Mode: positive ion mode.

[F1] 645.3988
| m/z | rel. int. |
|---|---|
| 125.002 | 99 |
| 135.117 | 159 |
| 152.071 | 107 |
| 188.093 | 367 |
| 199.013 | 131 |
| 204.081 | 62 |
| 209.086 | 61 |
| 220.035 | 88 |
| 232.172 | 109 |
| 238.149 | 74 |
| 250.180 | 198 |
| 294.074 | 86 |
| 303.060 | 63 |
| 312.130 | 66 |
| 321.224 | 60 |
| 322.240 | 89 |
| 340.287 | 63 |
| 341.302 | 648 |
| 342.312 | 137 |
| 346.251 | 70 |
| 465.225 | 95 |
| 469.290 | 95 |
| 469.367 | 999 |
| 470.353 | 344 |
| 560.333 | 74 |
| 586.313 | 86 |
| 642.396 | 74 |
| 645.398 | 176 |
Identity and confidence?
C35H58NaO9+; most likely C35H58O9 as [M+Na]+. No structure assigned. This scan alone may not settle the call. Confidence 0.89. It comes off at 404 s.
Annotated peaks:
- 135.117 = C10H15+
- 321.224 = C16H33O6+
- 341.302 = C21H41O3+
- 469.290 = C27H42NaO5+
- 645.398 = precursor

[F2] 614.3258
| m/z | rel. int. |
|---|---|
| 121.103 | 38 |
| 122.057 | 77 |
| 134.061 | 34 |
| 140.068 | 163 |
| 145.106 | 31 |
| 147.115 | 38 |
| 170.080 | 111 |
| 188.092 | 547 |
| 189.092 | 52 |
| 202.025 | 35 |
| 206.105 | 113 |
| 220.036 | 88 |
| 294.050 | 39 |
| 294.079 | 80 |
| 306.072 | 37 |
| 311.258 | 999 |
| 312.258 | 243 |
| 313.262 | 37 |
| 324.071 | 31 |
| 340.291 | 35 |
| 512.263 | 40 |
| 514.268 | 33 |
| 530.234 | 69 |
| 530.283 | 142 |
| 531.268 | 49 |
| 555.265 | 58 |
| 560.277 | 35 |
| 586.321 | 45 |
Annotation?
Best ion formula, uncertain: C27H53NO12P+. Confidence 0.59. It comes off at 325 s.
Annotated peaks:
- 170.080 = C8H12NO3+
- 188.092 = C8H14NO4+
- 189.092 = C12H13O2+
- 311.258 = C19H35O3+
- 530.234 = C21H41NO12P+
- 530.283 = C26H45NO8P+
- 531.268 = C26H44O9P+
Possible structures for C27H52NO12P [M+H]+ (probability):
- CCCCCCC=CCCCCCCCC(=O)OCC(O)COP(=O)(O)OCCNCC1(O)OCC(O)C(O)C1O (in silico), p=0.09
- CCCCCCC=CCCCCCCCC(=O)OC(CO)COP(=O)(O)OCCNCC1(O)OCC(O)C(O)C1O (in silico), p=0.04
- not listed, p=0.87

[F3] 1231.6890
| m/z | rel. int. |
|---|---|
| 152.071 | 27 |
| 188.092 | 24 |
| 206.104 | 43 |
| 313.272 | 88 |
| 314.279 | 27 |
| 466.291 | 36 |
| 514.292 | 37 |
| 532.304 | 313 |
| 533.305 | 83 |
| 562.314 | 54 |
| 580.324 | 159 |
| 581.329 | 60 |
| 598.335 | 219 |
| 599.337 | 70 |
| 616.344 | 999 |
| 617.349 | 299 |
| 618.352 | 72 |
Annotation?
Best ion formula, uncertain: C54H109N2O24P2+. This ion alone may not settle the call. Much of the strong signal is not assigned to this ion. It comes off at 343 s.

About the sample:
Source given for the study: animalia
MS platform: maXis
Preparation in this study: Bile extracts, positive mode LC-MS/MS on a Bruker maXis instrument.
Method: positive mode LC-MS/MS, maXis
Material: bile
Dataset: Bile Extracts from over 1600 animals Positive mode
Keywords: Bile Acids, Animals, Bile Salts
